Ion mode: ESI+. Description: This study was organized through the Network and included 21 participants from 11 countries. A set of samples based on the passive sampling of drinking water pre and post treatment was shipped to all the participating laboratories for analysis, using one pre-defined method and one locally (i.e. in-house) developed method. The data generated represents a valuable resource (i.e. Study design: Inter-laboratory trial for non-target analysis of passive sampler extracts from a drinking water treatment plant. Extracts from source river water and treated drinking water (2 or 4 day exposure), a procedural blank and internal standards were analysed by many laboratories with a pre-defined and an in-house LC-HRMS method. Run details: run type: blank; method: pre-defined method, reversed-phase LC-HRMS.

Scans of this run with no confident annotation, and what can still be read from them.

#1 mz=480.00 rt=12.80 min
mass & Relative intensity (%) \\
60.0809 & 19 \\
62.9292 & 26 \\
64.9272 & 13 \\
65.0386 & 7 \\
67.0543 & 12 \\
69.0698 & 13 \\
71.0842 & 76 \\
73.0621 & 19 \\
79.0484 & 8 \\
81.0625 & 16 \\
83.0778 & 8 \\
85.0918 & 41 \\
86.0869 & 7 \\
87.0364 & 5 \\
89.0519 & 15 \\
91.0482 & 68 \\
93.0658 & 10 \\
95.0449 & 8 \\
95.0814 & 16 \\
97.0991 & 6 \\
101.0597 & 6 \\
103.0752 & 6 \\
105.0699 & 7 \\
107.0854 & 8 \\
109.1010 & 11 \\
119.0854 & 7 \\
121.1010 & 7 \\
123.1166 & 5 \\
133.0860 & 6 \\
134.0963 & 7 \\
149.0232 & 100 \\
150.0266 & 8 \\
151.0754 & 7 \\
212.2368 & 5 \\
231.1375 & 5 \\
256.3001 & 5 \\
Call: Small ions: 151.0754 C9H11O2+, 149.0232 C8H5O3+, 134.0963 C9H12N+, 133.0860 C6H13O3+, 121.1010 C9H13+, 119.0854 C9H11+, 109.1010 C8H13+, 107.0854 C8H11+, 105.0699 C8H9+, 103.0752 C5H11O2+, 101.0597 C5H9O2+, 69.0698 C5H9+, 67.0543 C5H7+, 65.0386 C5H5+, 60.0809 C3H10N+.

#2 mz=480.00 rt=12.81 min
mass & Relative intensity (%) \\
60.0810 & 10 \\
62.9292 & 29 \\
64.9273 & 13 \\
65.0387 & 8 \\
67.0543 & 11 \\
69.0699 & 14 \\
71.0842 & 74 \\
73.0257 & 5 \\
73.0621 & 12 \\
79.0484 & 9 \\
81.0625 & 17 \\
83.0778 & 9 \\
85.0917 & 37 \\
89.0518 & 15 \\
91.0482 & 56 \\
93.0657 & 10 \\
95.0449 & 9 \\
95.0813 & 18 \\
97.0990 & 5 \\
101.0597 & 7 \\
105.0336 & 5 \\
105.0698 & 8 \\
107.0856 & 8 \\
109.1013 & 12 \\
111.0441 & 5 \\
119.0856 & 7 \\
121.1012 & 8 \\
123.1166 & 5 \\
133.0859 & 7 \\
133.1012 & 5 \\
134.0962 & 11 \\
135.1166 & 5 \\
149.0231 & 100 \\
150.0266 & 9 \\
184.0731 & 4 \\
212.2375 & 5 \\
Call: Small ions: 149.0231 C8H5O3+, 134.0962 C9H12N+, 133.0859 C6H13O3+, 121.1012 C9H13+, 119.0856 C9H11+, 109.1013 C8H13+, 107.0856 C8H11+, 105.0698 C8H9+, 101.0597 C5H9O2+, 69.0699 C5H9+, 67.0543 C5H7+, 65.0387 C5H5+, 60.0810 C3H10N+.

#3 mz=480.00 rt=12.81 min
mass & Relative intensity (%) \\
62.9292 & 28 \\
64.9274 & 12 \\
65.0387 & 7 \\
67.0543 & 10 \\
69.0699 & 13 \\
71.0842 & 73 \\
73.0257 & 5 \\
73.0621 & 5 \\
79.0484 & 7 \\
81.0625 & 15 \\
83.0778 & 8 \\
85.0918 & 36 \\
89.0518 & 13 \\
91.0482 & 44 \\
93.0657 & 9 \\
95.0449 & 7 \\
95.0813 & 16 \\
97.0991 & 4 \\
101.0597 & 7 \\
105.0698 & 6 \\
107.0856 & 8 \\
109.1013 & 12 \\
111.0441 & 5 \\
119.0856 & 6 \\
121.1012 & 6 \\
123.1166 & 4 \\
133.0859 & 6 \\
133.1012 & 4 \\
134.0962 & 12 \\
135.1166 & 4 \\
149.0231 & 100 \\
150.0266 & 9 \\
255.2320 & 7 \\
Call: Small ions: 149.0231 C8H5O3+, 134.0962 C9H12N+, 133.0859 C6H13O3+, 121.1012 C9H13+, 119.0856 C9H11+, 109.1013 C8H13+, 107.0856 C8H11+, 105.0698 C8H9+, 101.0597 C5H9O2+, 69.0699 C5H9+, 67.0543 C5H7+, 65.0387 C5H5+.

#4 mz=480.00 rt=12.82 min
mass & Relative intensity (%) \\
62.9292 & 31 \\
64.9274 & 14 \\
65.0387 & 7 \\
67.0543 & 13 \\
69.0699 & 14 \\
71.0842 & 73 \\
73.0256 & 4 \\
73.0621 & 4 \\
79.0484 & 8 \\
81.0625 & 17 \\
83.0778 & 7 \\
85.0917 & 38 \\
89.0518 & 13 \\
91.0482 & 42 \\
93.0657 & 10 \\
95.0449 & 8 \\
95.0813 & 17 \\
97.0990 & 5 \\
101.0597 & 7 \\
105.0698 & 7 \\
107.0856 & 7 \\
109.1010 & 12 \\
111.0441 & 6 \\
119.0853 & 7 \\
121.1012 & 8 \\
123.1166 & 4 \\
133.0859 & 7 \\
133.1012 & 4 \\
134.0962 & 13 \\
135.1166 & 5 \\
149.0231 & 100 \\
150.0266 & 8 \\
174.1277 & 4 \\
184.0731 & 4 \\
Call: Small ions: 149.0231 C8H5O3+, 135.1166 C10H15+, 134.0962 C9H12N+, 133.0859 C6H13O3+, 121.1012 C9H13+, 119.0853 C9H11+, 111.0441 C6H7O2+, 109.1010 C8H13+, 107.0856 C8H11+, 105.0698 C8H9+, 101.0597 C5H9O2+, 69.0699 C5H9+, 67.0543 C5H7+, 65.0387 C5H5+.

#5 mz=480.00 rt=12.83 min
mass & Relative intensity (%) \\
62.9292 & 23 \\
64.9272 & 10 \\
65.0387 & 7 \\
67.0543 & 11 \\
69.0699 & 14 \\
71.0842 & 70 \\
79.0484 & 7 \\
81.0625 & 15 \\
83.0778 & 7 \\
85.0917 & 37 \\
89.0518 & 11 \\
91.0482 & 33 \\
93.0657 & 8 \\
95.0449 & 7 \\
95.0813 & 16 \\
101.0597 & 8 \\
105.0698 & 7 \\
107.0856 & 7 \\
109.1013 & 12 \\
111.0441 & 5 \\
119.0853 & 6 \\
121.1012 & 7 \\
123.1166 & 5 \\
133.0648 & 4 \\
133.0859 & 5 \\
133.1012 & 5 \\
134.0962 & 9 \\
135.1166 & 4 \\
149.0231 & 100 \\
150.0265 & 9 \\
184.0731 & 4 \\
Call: Small ions: 149.0231 C8H5O3+, 134.0962 C9H12N+, 121.1012 C9H13+, 119.0853 C9H11+, 111.0441 C6H7O2+, 109.1013 C8H13+, 107.0856 C8H11+, 105.0698 C8H9+, 101.0597 C5H9O2+, 69.0699 C5H9+, 67.0543 C5H7+, 65.0387 C5H5+.

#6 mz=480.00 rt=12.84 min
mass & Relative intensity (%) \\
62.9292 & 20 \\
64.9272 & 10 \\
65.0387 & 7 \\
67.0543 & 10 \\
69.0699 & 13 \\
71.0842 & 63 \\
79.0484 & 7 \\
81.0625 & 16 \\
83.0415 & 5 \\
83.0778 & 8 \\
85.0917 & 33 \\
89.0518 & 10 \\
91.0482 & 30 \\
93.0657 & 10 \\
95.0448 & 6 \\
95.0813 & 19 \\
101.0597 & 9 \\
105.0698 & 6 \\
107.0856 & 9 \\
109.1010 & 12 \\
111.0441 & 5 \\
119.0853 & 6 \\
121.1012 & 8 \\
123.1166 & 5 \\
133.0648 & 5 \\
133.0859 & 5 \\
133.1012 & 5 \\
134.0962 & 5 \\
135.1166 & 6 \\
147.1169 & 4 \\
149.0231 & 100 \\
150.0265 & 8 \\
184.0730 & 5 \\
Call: Small ions: 149.0231 C8H5O3+, 135.1166 C10H15+, 134.0962 C9H12N+, 133.1012 C10H13+, 133.0859 C6H13O3+, 123.1166 C9H15+, 121.1012 C9H13+, 119.0853 C9H11+, 111.0441 C6H7O2+, 109.1010 C8H13+, 107.0856 C8H11+, 105.0698 C8H9+, 101.0597 C5H9O2+, 69.0699 C5H9+, 67.0543 C5H7+, 65.0387 C5H5+.

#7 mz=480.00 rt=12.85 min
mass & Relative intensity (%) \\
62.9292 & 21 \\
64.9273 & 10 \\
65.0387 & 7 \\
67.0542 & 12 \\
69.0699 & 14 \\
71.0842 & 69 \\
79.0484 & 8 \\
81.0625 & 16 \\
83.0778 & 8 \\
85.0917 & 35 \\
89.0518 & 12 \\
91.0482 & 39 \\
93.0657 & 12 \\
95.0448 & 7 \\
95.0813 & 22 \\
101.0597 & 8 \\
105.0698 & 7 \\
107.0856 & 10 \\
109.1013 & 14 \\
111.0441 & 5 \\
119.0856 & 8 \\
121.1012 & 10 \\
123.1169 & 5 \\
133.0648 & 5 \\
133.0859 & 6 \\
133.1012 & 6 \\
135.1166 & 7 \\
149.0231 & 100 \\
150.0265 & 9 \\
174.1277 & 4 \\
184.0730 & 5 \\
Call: Small ions: 149.0231 C8H5O3+, 135.1166 C10H15+, 133.1012 C10H13+, 133.0859 C6H13O3+, 123.1169 C9H15+, 121.1012 C9H13+, 119.0856 C9H11+, 109.1013 C8H13+, 107.0856 C8H11+, 105.0698 C8H9+, 101.0597 C5H9O2+, 69.0699 C5H9+, 67.0542 C5H7+, 65.0387 C5H5+.

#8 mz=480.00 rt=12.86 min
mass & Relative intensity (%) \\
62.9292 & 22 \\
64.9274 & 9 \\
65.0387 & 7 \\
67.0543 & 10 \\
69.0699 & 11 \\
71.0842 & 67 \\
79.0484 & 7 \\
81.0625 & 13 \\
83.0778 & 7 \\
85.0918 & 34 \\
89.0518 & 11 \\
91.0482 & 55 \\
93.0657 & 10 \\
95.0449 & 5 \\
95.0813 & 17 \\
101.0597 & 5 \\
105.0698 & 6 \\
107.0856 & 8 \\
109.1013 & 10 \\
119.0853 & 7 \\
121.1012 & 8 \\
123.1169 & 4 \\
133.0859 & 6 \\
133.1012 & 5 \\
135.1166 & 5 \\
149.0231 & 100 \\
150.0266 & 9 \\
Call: Small ions: 149.0231 C8H5O3+, 135.1166 C10H15+, 133.0859 C6H13O3+, 121.1012 C9H13+, 119.0853 C9H11+, 109.1013 C8H13+, 107.0856 C8H11+, 105.0698 C8H9+, 69.0699 C5H9+, 67.0543 C5H7+, 65.0387 C5H5+.

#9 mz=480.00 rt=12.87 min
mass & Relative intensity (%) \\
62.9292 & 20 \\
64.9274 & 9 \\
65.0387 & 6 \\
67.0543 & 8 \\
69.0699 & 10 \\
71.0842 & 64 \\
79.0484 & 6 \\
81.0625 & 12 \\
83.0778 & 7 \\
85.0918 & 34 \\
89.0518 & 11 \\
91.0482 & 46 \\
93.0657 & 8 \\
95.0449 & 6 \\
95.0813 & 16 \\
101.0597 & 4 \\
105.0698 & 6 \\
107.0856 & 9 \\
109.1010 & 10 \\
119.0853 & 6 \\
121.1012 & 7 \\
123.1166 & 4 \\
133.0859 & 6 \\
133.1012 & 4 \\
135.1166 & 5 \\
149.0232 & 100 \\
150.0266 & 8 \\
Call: Small ions: 149.0232 C8H5O3+, 133.0859 C6H13O3+, 121.1012 C9H13+, 119.0853 C9H11+, 109.1010 C8H13+, 107.0856 C8H11+, 105.0698 C8H9+, 69.0699 C5H9+, 67.0543 C5H7+, 65.0387 C5H5+.

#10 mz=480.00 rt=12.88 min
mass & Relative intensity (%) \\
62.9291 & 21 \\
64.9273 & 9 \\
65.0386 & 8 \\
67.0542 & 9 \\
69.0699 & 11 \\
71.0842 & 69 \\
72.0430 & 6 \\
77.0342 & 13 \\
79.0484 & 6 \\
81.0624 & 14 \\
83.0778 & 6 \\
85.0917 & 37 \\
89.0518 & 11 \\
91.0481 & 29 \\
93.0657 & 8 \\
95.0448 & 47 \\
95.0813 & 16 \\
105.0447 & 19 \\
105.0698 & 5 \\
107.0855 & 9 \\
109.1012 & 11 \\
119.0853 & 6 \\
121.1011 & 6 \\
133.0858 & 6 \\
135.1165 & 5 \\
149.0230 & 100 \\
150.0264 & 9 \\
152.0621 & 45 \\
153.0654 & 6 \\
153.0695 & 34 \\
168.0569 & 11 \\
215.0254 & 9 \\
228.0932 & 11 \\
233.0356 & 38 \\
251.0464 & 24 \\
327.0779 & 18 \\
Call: Small ions: 149.0230 C8H5O3+, 133.0858 C6H13O3+, 121.1011 C9H13+, 119.0853 C9H11+, 109.1012 C8H13+, 107.0855 C8H11+, 105.0698 C8H9+, 105.0447 C6H5N2+, 69.0699 C5H9+, 67.0542 C5H7+, 65.0386 C5H5+.

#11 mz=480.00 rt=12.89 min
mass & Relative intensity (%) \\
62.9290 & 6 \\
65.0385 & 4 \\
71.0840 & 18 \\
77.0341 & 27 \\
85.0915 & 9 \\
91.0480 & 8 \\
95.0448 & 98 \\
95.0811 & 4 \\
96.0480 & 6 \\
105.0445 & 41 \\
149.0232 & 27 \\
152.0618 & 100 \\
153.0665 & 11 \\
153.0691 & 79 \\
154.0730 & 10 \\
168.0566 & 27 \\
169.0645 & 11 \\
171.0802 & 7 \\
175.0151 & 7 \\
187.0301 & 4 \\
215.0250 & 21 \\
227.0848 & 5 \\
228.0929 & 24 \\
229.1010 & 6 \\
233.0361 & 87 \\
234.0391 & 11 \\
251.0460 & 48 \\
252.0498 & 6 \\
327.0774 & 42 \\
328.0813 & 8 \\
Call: Small ions: 171.0802 C12H11O+, 149.0232 C8H5O3+, 105.0445 C6H5N2+.

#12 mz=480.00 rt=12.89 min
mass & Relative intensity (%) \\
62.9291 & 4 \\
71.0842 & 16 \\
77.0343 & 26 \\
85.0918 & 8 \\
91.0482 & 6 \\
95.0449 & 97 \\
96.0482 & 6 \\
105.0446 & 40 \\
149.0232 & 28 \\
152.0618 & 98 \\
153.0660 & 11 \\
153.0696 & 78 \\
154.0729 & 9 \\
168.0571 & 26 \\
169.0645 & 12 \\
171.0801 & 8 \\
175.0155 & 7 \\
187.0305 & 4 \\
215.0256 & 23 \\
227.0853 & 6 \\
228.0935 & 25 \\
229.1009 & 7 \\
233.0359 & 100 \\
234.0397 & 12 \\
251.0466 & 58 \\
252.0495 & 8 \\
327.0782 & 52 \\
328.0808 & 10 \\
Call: Small ions: 171.0801 C12H11O+, 149.0232 C8H5O3+, 105.0446 C6H5N2+.

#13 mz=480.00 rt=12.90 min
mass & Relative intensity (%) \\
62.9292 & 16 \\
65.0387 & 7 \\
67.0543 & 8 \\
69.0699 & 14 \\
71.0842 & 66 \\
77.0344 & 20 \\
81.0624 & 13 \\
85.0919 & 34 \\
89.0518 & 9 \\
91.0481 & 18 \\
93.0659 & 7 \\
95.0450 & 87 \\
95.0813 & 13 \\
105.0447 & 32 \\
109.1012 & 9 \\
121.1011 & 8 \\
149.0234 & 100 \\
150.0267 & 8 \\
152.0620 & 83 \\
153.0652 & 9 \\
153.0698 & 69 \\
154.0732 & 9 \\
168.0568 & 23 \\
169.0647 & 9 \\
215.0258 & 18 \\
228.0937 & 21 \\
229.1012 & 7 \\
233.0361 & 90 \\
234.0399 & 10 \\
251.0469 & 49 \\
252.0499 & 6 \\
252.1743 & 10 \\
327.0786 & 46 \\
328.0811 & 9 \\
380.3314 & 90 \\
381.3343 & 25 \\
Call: Small ions: 121.1011 C9H13+, 109.1012 C8H13+, 105.0447 C6H5N2+, 69.0699 C5H9+, 67.0543 C5H7+, 65.0387 C5H5+.

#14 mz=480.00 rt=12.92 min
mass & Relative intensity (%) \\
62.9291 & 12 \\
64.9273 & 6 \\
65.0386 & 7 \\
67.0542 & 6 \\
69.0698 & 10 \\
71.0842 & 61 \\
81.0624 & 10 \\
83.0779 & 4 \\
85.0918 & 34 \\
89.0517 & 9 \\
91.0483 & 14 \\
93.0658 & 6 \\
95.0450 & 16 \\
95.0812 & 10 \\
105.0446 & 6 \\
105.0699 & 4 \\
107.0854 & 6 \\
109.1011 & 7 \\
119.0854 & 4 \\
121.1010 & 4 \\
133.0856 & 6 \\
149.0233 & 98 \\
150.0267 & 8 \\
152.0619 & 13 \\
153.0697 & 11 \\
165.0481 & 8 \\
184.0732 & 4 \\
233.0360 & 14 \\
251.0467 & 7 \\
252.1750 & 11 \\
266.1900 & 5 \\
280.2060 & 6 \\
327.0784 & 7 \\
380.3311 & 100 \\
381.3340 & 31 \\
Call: Small ions: 133.0856 C6H13O3+, 109.1011 C8H13+, 107.0854 C8H11+, 105.0446 C6H5N2+, 69.0698 C5H9+, 67.0542 C5H7+, 65.0386 C5H5+.

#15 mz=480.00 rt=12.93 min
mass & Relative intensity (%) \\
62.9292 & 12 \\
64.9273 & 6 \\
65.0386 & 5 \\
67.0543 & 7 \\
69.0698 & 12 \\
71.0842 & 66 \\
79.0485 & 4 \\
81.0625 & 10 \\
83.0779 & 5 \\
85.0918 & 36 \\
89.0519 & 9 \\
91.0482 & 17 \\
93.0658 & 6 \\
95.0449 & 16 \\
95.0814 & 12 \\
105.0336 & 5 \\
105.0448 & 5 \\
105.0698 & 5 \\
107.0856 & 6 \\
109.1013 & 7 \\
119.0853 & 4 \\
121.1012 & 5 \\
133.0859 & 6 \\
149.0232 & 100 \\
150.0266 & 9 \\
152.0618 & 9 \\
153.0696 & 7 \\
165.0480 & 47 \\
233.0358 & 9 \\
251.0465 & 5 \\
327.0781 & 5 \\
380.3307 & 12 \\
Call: Small ions: 149.0232 C8H5O3+, 133.0859 C6H13O3+, 121.1012 C9H13+, 109.1013 C8H13+, 107.0856 C8H11+, 105.0448 C6H5N2+, 69.0698 C5H9+, 67.0543 C5H7+, 65.0386 C5H5+.
